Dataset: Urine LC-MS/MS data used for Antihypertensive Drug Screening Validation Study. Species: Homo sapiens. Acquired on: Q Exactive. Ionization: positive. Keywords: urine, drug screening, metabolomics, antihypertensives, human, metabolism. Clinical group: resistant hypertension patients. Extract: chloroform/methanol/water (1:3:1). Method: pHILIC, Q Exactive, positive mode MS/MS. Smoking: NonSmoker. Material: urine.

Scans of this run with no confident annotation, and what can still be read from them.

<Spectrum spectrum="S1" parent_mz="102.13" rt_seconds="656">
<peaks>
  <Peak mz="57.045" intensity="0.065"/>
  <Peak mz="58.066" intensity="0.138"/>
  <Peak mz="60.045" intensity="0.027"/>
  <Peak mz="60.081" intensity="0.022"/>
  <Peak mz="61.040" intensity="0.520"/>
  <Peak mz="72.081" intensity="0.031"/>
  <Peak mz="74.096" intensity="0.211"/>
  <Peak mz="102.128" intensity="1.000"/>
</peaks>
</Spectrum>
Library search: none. Formula: undetermined. Low-mass fragments fit 58.066 C3H8N+.

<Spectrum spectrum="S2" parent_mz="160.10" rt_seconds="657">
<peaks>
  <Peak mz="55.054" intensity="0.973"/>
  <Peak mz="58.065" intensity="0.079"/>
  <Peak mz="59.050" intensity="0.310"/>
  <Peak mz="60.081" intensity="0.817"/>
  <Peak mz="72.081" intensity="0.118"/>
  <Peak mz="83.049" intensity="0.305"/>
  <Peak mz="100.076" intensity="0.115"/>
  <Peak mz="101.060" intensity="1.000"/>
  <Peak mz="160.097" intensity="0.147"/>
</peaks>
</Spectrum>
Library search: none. Formula: undetermined.

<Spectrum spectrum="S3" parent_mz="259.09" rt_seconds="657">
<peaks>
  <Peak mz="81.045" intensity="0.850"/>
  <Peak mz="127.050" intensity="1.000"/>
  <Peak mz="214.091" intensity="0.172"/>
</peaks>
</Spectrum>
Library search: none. Formula: undetermined. Low-mass fragments fit 81.045 C4H5N2+.

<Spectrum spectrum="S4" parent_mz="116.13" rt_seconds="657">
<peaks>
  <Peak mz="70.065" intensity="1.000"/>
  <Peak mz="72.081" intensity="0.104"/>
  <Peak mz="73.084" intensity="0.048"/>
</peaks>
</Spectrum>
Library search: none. Formula: undetermined. Low-mass fragments fit 72.081 C4H10N+.

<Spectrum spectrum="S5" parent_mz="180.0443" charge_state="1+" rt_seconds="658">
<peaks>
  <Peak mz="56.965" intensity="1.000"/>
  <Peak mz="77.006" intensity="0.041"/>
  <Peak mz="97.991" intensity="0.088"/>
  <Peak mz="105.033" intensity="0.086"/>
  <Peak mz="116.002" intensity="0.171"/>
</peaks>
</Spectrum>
Reads as calcium adduct ion (CaC6H10N3O+).

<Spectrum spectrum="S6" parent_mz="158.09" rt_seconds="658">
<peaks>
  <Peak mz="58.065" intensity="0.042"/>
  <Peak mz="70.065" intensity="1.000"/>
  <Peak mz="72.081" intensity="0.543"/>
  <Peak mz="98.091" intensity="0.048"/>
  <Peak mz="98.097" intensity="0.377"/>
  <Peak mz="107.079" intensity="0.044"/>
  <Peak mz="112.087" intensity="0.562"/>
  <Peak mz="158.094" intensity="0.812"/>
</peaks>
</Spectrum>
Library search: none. Formula: undetermined.

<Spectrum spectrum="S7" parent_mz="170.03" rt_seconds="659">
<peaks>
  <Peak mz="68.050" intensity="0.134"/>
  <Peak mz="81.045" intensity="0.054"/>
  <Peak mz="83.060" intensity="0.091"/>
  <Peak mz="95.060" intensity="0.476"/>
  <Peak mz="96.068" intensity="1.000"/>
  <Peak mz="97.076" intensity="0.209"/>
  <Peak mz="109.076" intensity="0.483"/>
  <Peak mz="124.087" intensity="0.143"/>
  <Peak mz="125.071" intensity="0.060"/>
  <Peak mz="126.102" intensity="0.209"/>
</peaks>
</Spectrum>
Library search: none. Formula: undetermined.

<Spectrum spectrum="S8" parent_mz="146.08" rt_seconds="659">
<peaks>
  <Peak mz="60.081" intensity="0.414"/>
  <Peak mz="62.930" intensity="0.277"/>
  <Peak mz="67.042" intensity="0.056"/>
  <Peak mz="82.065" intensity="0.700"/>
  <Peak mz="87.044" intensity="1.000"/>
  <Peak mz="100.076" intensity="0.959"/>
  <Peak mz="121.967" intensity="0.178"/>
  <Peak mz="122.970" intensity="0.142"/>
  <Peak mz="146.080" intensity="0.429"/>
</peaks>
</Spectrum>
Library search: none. Formula: undetermined. Low-mass fragments fit 100.076 C5H10NO+, 87.044 C4H7O2+, 82.065 C5H8N+, 60.081 C3H10N+.
